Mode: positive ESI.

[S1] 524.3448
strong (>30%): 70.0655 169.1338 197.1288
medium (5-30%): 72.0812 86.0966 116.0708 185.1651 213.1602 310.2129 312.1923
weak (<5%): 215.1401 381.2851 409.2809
Tentatively CC(C)CC(NC(=O)C(N)C(C)C)C(=O)N1CCCC1C(=O)NC(C(=O)N1CCCC1C(=O)O)C(C)C or a related isomer (C26H45N5O6, [M+H]+). Class: Polypeptides. Retention time: 278 s.
Chance of each structure for C26H45N5O6 [M+H]+: CC(C)CC(NC(=O)C(N)C(C)C)C(=O)N1CCCC1C(=O)NC(C(=O)N1CCCC1C(=O)O)C(C)C 61%; CCC(C)C(NC(=O)C(N)C(C)C)C(=O)N1CCCC1C(=O)NC(C(=O)N1CCCC1C(=O)O)C(C)C (in silico) 3%; not listed 36%
Peak assignments: 409.2809 = C21H37N4O4+; 312.1923 = C15H26N3O4+; 310.2129 = C16H28N3O3+; 213.1602 = C11H21N2O2+; 197.1288 = C10H17N2O2+; 185.1651 = C10H21N2O+; 169.1338 = C9H17N2O+; 116.0708 = C5H10NO2+; 86.0966 = C5H12N+; 72.0812 = C4H10N+; 70.0655 = C4H8N+

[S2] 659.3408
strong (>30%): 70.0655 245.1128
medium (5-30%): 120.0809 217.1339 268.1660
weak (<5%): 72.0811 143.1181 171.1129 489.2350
[M+H]+ of C32H46N6O9; probably CC(NC(=O)C(N)C(C)C)C(=O)N1CCCC1C(=O)NC(Cc1ccccc1)C(=O)N1CCCC1C(=O)NC(CCC(=O)O)C(=O)O or a near isomer. Class: Carboxylic acids and derivatives. Retention time: 271 s.
Chance of each structure for C32H46N6O9 [M+H]+: CC(NC(=O)C(N)C(C)C)C(=O)N1CCCC1C(=O)NC(Cc1ccccc1)C(=O)N1CCCC1C(=O)NC(CCC(=O)O)C(=O)O 74%; not listed 26%
Peak assignments: 268.1660 = C13H22N3O3+; 245.1128 = C10H17N2O5+; 217.1339 = C13H17N2O+; 171.1129 = C8H15N2O2+; 120.0809 = C8H10N+; 72.0811 = C4H10N+; 70.0655 = C4H8N+

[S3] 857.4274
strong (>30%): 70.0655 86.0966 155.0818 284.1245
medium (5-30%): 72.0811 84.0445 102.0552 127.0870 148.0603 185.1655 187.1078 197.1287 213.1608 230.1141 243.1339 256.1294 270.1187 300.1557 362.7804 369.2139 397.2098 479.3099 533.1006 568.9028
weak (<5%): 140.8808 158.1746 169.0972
Low-mass fragments fit 155.0818 C7H11N2O2+, 127.0870 C6H11N2O+, 102.0552 C4H8NO2+, 86.0966 C5H12N+, 84.0445 C4H6NO+, 72.0811 C4H10N+, 70.0655 C4H8N+. Commonly read as 86.0966 (leucine or isoleucine immonium), 70.0655 (proline immonium), though other structures fit. Formula: undetermined. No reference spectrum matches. Retention time: 288 s.

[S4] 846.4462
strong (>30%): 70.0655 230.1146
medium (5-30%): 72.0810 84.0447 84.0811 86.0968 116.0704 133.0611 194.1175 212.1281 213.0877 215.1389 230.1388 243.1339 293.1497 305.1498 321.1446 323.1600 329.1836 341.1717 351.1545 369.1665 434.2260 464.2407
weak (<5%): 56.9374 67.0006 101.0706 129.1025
Low-mass fragments fit 116.0704 C5H10NO2+, 86.0968 C5H12N+, 84.0811 C5H10N+, 84.0447 C4H6NO+, 72.0810 C4H10N+, 70.0655 C4H8N+. Commonly read as 86.0968 (leucine or isoleucine immonium), 70.0655 (proline immonium), though other structures fit. Formula: undetermined. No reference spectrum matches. Retention time: 271 s.

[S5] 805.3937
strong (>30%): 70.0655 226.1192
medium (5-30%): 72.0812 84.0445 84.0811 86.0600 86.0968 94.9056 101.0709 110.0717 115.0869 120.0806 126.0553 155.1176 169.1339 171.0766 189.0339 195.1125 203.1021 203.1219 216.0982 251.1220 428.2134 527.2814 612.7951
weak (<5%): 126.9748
C37H57N8O10S+; most likely C37H56N8O10S as [M+H]+. No structure assigned. This scan alone may not settle the call. Retention time: 281 s.
Peak assignments: 226.1192 = C10H16N3O3+; 216.0982 = C8H14N3O4+; 203.1219 = C9H19N2OS+; 203.1021 = C8H15N2O4+; 195.1125 = C10H15N2O2+; 171.0766 = C7H11N2O3+; 169.1339 = C9H17N2O+; 155.1176 = C8H15N2O+; 126.0553 = C6H8NO2+; 120.0806 = C8H10N+; 115.0869 = C5H11N2O+; 110.0717 = C5H8N3+; 101.0709 = C4H9N2O+; 86.0968 = C5H12N+; 86.0600 = C4H8NO+; 84.0811 = C5H10N+; 84.0445 = C4H6NO+; 72.0812 = C4H10N+; 70.0655 = C4H8N+

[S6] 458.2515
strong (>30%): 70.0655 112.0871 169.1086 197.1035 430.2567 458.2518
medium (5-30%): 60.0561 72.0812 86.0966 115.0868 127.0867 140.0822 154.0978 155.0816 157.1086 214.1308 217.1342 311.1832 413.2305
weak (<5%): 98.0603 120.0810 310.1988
Tentative composition C22H32N7O4+. Class: Carboxylic acids and derivatives. Retention time: 273 s.
Chance of each structure for C22H31N7O4 [M+H]+: N=C(N)NCCCC1NC(=O)CNC(=O)C2CCCN2C(=O)C(Cc2ccccc2)NC1=O (in silico) 8%; N=C(N)NCCCC1NC(=O)C(Cc2ccccc2)NC(=O)C2CCCN2C(=O)CNC1=O (in silico) 4%; not listed 88%
Peak assignments: 458.2518 = C22H32N7O4+ precursor; 430.2567 = C21H32N7O3+ (CO lost); 413.2305 = C21H29N6O3+ (CH3NO lost); 311.1832 = C13H23N6O3+; 217.1342 = C13H17N2O+; 214.1308 = C8H16N5O2+; 197.1035 = C8H13N4O2+; 169.1086 = C7H13N4O+; 157.1086 = C6H13N4O+; 155.0816 = C7H11N2O2+; 154.0978 = C7H12N3O+; 140.0822 = C6H10N3O+; 127.0867 = C6H11N2O+; 115.0868 = C5H11N2O+; 112.0871 = C5H10N3+; 86.0966 = C5H12N+; 72.0812 = C4H10N+; 70.0655 = C4H8N+

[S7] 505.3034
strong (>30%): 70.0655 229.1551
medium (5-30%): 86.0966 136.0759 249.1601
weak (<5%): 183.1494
Tentatively CCC(C)C(NC(=O)C1CCCN1C(=O)C(NC(=O)C(N)Cc1ccc(O)cc1)C(C)CC)C(=O)O or a related isomer (C26H40N4O6, [M+H]+). Retention time: 284 s.
Peak assignments: 249.1601 = C14H21N2O2+; 229.1551 = C11H21N2O3+; 183.1494 = C10H19N2O+; 136.0759 = C8H10NO+; 86.0966 = C5H12N+; 70.0655 = C4H8N+

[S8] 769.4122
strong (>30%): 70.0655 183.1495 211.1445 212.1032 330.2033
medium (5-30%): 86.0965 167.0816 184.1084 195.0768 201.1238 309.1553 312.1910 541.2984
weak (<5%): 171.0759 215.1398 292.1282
C34H57N8O12+; most likely C34H56N8O12 as [M+H]+. No structure assigned. Retention time: 285 s.
Peak assignments: 212.1032 = C9H14N3O3+; 211.1445 = C11H19N2O2+; 201.1238 = C9H17N2O3+; 195.0768 = C9H11N2O3+; 184.1084 = C8H14N3O2+; 183.1495 = C10H19N2O+; 167.0816 = C8H11N2O2+; 86.0965 = C5H12N+; 70.0655 = C4H8N+

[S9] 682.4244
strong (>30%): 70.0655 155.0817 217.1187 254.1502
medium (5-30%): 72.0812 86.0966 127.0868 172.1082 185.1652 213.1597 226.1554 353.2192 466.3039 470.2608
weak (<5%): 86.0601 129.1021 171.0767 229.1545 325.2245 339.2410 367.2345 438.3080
Low-mass fragments fit 172.1082 C7H14N3O2+, 155.0817 C7H11N2O2+, 127.0868 C6H11N2O+, 86.0966 C5H12N+, 72.0812 C4H10N+, 70.0655 C4H8N+. Commonly read as 70.0655 (proline immonium), though other structures fit. Formula: undetermined. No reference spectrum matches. Retention time: 278 s.

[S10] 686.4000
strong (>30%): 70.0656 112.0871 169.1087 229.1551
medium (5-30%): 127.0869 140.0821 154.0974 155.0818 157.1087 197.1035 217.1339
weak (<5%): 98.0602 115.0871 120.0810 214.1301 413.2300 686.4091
Tentatively CCC(C)C(NC(=O)C1CCCN1C(=O)C(Cc1ccccc1)NC(=O)C1CCCN1C(=O)CNC(=O)C(N)CCCNC(=N)N)C(=O)O or a related isomer (C33H51N9O7, [M+H]+). Retention time: 277 s.
Chance of each structure for C33H51N9O7 [M+H]+: CCC(C)C(NC(=O)C1CCCN1C(=O)C(Cc1ccccc1)NC(=O)C1CCCN1C(=O)CNC(=O)C(N)CCCNC(=N)N)C(=O)O 60%; not listed 40%
Peak assignments: 229.1551 = C11H21N2O3+; 217.1339 = C13H17N2O+; 197.1035 = C8H13N4O2+; 169.1087 = C7H13N4O+; 157.1087 = C6H13N4O+; 155.0818 = C7H11N2O2+; 154.0974 = C7H12N3O+; 140.0821 = C6H10N3O+; 127.0869 = C6H11N2O+; 115.0871 = C5H11N2O+; 112.0871 = C5H10N3+; 70.0656 = C4H8N+

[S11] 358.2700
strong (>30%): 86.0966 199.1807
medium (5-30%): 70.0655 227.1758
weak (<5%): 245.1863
C18H36N3O4+; most likely C18H35N3O4 as [M+H]+. No structure assigned. Retention time: 270 s.
Chance of each structure for C18H35N3O4 [M+H]+: Leu-leu-leu, CC(C)CC(N)C(=O)NC(CC(C)C)C(=O)NC(CC(C)C)C(=O)O 15%; Ile-Ile-Ile, CCC(C)C(N)C(=O)NC(C(=O)NC(C(=O)O)C(C)CC)C(C)CC 4%; not listed 81%
Peak assignments: 245.1863 = C12H25N2O3+; 227.1758 = C12H23N2O2+; 199.1807 = C11H23N2O+; 86.0966 = C5H12N+; 70.0655 = C4H8N+

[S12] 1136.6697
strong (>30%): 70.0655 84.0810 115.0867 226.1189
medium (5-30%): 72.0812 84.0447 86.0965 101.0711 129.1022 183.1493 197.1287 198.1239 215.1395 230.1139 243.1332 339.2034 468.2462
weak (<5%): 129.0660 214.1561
Low-mass fragments fit 129.1022 C6H13N2O+, 115.0867 C5H11N2O+, 101.0711 C4H9N2O+, 86.0965 C5H12N+, 84.0810 C5H10N+, 84.0447 C4H6NO+, 72.0812 C4H10N+, 70.0655 C4H8N+. Commonly read as 84.0810 (lysine or pipecolate immonium), 70.0655 (proline immonium), though other structures fit. Formula: undetermined. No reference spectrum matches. Retention time: 288 s.

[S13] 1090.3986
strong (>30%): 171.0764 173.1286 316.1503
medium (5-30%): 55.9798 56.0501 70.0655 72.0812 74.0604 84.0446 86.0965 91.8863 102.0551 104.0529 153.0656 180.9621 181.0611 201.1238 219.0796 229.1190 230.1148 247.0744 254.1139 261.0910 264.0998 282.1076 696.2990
Low-mass fragments fit 173.1286 C8H17N2O2+, 171.0764 C7H11N2O3+, 102.0551 C4H8NO2+, 86.0965 C5H12N+, 84.0446 C4H6NO+, 74.0604 C3H8NO+, 72.0812 C4H10N+, 70.0655 C4H8N+, 56.0501 C3H6N+. Commonly read as 70.0655 (proline immonium), though other structures fit. Formula: undetermined. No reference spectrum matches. Retention time: 270 s.

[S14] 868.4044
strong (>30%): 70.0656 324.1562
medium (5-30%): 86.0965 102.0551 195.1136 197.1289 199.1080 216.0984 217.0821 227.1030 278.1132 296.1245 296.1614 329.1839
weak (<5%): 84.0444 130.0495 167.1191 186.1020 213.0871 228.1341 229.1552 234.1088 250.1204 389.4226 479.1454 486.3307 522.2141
C37H58N9O15+; most likely C37H57N9O15 as [M+H]+. No structure assigned. Class: Polypeptides. Retention time: 278 s.
Peak assignments: 329.1839 = C15H21N8O+; 296.1245 = C13H18N3O5+; 278.1132 = C13H16N3O4+; 234.1088 = C8H16N3O5+; 228.1341 = C10H18N3O3+; 227.1030 = C10H15N2O4+; 217.0821 = C8H13N2O5+; 216.0984 = C8H14N3O4+; 199.1080 = C9H15N2O3+; 197.1289 = C10H17N2O2+; 195.1136 = C10H15N2O2+; 130.0495 = C5H8NO3+; 102.0551 = C4H8NO2+; 86.0965 = C5H12N+; 84.0444 = C4H6NO+; 70.0656 = C4H8N+

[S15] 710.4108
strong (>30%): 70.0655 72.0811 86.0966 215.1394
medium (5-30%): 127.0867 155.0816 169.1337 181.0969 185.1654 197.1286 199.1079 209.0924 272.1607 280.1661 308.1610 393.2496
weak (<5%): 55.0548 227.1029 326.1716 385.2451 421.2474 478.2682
[M+H]+ of C33H55N7O10; probably CC(C)CC(NC(=O)C(NC(=O)C1CCCN1C(=O)C(N)CCC(=O)O)C(C)C)C(=O)NCC(=O)N1CCCC1C(=O)NC(C(=O)O)C(C)C or a near isomer. Retention time: 286 s.
Chance of each structure for C33H55N7O10 [M+H]+: CC(C)CC(NC(=O)C(NC(=O)C1CCCN1C(=O)C(N)CCC(=O)O)C(C)C)C(=O)NCC(=O)N1CCCC1C(=O)NC(C(=O)O)C(C)C 74%; not listed 26%
Peak assignments: 308.1610 = C15H22N3O4+; 280.1661 = C14H22N3O3+; 272.1607 = C12H22N3O4+; 227.1029 = C10H15N2O4+; 215.1394 = C10H19N2O3+; 209.0924 = C10H13N2O3+; 199.1079 = C9H15N2O3+; 197.1286 = C10H17N2O2+; 185.1654 = C10H21N2O+; 181.0969 = C9H13N2O2+; 169.1337 = C9H17N2O+; 155.0816 = C7H11N2O2+; 127.0867 = C6H11N2O+; 86.0966 = C5H12N+; 72.0811 = C4H10N+; 70.0655 = C4H8N+; 55.0548 = C4H7+

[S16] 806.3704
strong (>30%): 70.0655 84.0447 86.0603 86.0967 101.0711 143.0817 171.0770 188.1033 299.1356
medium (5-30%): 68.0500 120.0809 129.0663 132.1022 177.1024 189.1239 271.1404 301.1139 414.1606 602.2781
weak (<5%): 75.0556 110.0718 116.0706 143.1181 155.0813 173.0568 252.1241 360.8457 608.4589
Low-mass fragments fit 171.0770 C7H11N2O3+, 143.0817 C6H11N2O2+, 132.1022 C6H14NO2+, 129.0663 C5H9N2O2+, 120.0809 C8H10N+, 101.0711 C4H9N2O+, 86.0967 C5H12N+, 86.0603 C4H8NO+, 84.0447 C4H6NO+, 70.0655 C4H8N+, 68.0500 C4H6N+. Commonly read as 120.0809 (phenylalanine immonium), 86.0967 (leucine or isoleucine immonium), 84.0447 (glutamate or glutamine fragment), though other structures fit. Formula: undetermined. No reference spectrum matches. Retention time: 275 s.

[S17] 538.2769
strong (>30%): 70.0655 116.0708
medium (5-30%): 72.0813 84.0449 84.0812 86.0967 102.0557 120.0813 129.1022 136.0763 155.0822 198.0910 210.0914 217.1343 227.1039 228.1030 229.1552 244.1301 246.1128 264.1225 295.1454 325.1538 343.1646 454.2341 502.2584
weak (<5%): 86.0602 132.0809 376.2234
Tentative composition C26H40N3O9+. Retention time: 284 s.
Chance of each structure for C26H39N3O9 [M+H]+: CC(C)CC(NC(=O)C1CCCN1C(=O)C(Cc1ccccc1)NCC(=O)C(O)C(O)C(O)CO)C(=O)O (in silico) 6%; CCC(C)C(NC(=O)C1CCCN1C(=O)C(Cc1ccccc1)NCC(=O)C(O)C(O)C(O)CO)C(=O)O (in silico) 5%; not listed 89%
Peak assignments: 454.2341 = C25H32N3O5+ (CH8O4 lost); 343.1646 = C19H23N2O4+; 295.1454 = C18H19N2O2+; 264.1225 = C14H18NO4+; 246.1128 = C14H16NO3+; 244.1301 = C10H18N3O4+; 229.1552 = C11H21N2O3+; 228.1030 = C14H14NO2+; 227.1039 = C10H15N2O4+; 217.1343 = C13H17N2O+; 210.0914 = C14H12NO+; 198.0910 = C13H12NO+; 155.0822 = C7H11N2O2+; 136.0763 = C8H10NO+; 129.1022 = C6H13N2O+; 120.0813 = C8H10N+; 116.0708 = C5H10NO2+; 102.0557 = C4H8NO2+; 86.0967 = C5H12N+; 86.0602 = C4H8NO+; 84.0812 = C5H10N+; 84.0449 = C4H6NO+; 72.0813 = C4H10N+; 70.0655 = C4H8N+

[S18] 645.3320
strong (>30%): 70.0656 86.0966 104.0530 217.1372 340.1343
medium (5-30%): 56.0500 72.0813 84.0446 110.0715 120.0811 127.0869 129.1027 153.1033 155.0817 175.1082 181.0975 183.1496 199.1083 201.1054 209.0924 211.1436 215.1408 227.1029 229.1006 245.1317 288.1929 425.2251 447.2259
Tentative composition C28H49N6O9S+. Retention time: 284 s.
Chance of each structure for C28H48N6O9S [M+H]+: CCC(C)C(NC(=O)C(CCSC)NC(=O)C1CCCN1C(=O)C(N)CCC(=O)O)C(=O)NCC(=O)NC(C(=O)O)C(C)C 19%; not listed 81%
Peak assignments: 288.1929 = C13H26N3O4+; 245.1317 = C11H21N2O2S+; 227.1029 = C10H15N2O4+; 217.1372 = C10H21N2OS+; 211.1436 = C11H19N2O2+; 209.0924 = C10H13N2O3+; 201.1054 = C9H17N2OS+; 199.1083 = C9H15N2O3+; 183.1496 = C10H19N2O+; 181.0975 = C9H13N2O2+; 175.1082 = C7H15N2O3+; 155.0817 = C7H11N2O2+; 153.1033 = C8H13N2O+; 129.1027 = C6H13N2O+; 127.0869 = C6H11N2O+; 120.0811 = C8H10N+; 110.0715 = C5H8N3+; 104.0530 = C4H10NS+; 86.0966 = C5H12N+; 84.0446 = C4H6NO+; 72.0813 = C4H10N+; 70.0656 = C4H8N+; 56.0500 = C3H6N+

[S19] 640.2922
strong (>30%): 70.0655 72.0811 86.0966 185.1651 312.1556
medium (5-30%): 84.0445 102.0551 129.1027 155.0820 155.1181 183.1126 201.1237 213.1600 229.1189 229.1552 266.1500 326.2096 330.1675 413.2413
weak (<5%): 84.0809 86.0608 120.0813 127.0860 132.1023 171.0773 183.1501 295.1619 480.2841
Low-mass fragments fit 155.1181 C8H15N2O+, 155.0820 C7H11N2O2+, 129.1027 C6H13N2O+, 102.0551 C4H8NO2+, 86.0966 C5H12N+, 84.0445 C4H6NO+, 72.0811 C4H10N+, 70.0655 C4H8N+. Commonly read as 86.0966 (leucine or isoleucine immonium), 70.0655 (proline immonium), though other structures fit. Formula: undetermined. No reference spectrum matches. Retention time: 272 s.

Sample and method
Source: Bacteroides thetaiotaomicron
Mass spectrometer: Q Exactive
Preparation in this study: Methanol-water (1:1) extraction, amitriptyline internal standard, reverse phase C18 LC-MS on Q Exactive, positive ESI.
Sample: dose: 50 uL; time: 0 h; treatment: phloretin; method: C18 reverse phase, positive ESI, Q Exactive; material: culture supernatant; extract: methanol-water (1:1); setting: anaerobic; strain: VPI-5482; medium: diluted BHI
Project: Bacteroides thetaiotaomicron
